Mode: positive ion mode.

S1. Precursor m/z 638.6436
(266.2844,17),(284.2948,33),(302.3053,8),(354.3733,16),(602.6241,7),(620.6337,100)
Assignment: Likely the lipid Cer 41:0;O2 (C41H83NO3, [M+H]+). Eluted at 1507 s.
Fragment ions: 620.6337 = C41H82NO2+ (H2O lost); 602.6241 = C41H80NO+ (2 H2O lost); 354.3733 = C23H48NO+; 302.3053 = C18H40NO2+; 284.2948 = C18H38NO+; 266.2844 = C18H36N+

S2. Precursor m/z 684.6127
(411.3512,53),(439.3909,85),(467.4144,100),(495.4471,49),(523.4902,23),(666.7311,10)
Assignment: Composition C41H82NO6+; not identified further. A better scan would help confirm this. Eluted at 1511 s.

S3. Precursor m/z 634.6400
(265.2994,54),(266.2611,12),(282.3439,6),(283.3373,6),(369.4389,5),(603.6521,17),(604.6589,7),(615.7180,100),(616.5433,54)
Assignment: Composition C42H82NO2+; not identified further. The selected precursor is its M+2 isotope peak. Eluted at 1514 s.

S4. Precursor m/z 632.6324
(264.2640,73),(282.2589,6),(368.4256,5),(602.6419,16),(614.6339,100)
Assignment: Tentative composition C42H82NO2+. A better scan would help confirm this. Much of the strong signal is not assigned to this ion. Eluted at 1518 s.

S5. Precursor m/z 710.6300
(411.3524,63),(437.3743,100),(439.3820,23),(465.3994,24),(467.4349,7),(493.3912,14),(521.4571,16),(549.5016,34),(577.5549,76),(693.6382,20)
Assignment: Tentative composition C43H84NO6+. Eluted at 1519 s.

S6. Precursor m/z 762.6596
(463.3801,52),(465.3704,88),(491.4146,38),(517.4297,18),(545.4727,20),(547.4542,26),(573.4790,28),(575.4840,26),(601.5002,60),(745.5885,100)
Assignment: Composition C47H88NO6+; not identified further. Much of the strong signal is not assigned to this ion. Eluted at 1527 s.

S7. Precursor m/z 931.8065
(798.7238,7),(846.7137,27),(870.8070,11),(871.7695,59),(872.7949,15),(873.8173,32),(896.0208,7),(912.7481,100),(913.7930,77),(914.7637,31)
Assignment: Tentative composition C57H107N2O7+. This ion alone may not settle the call. Eluted at 1547 s.

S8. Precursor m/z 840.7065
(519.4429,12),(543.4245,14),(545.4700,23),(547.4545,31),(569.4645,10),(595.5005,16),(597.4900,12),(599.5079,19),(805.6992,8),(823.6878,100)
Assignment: Composition C53H94NO6+; not identified further. Eluted at 1552 s.

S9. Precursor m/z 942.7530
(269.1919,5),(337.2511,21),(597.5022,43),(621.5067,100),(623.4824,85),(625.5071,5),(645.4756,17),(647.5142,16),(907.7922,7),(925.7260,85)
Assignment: Tentative composition C61H100NO6+. Eluted at 1563 s.
Fragment ions: 925.7260 = C61H97O6+ (NH3 lost); 645.4756 = C42H63NO4+•; 623.4824 = C44H63O2+; 621.5067 = C38H69O6+; 597.5022 = C43H65O+; 337.2511 = C24H33O+

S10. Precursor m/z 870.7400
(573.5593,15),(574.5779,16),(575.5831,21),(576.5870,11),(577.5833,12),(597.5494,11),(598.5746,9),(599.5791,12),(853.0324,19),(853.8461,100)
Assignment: Tentative composition C55H98NO6+. The selected precursor is its M+2 isotope peak. Eluted at 1588 s.

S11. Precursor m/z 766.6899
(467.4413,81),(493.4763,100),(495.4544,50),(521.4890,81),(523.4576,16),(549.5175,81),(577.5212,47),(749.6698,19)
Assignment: Tentative composition C47H92NO6+. Eluted at 1591 s.

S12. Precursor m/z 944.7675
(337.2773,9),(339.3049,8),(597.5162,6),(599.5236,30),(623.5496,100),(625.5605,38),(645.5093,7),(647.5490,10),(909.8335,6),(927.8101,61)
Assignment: Tentative composition C61H102NO6+. Eluted at 1593 s.
Fragment ions: 647.5490 = C40H73NO5+•; 645.5093 = C40H69O6+; 599.5236 = C36H71O6+; 339.3049 = C25H39+

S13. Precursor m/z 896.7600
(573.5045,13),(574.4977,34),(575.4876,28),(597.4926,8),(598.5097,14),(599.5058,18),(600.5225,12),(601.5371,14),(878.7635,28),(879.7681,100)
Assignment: Tentative composition C57H100NO6+. The selected precursor is its M+2 isotope peak. Eluted at 1593 s.

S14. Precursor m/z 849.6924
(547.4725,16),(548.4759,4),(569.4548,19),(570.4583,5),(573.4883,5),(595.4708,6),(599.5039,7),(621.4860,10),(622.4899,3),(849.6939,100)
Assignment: Tentative composition C53H94NaO6+. Eluted at 1601 s.
Fragment ions: 849.6939 = C53H94NaO6+ (precursor); 621.4860 = C39H66NaO4+; 599.5039 = C39H67O4+; 573.4883 = C37H65O4+; 547.4725 = C35H63O4+

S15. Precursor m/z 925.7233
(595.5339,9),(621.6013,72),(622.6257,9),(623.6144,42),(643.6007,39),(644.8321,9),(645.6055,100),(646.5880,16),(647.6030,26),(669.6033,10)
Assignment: Tentative composition C59H98NaO6+. A better scan would help confirm this. Eluted at 1602 s.

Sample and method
Mass spectrometer: LTQ Velos ETD
This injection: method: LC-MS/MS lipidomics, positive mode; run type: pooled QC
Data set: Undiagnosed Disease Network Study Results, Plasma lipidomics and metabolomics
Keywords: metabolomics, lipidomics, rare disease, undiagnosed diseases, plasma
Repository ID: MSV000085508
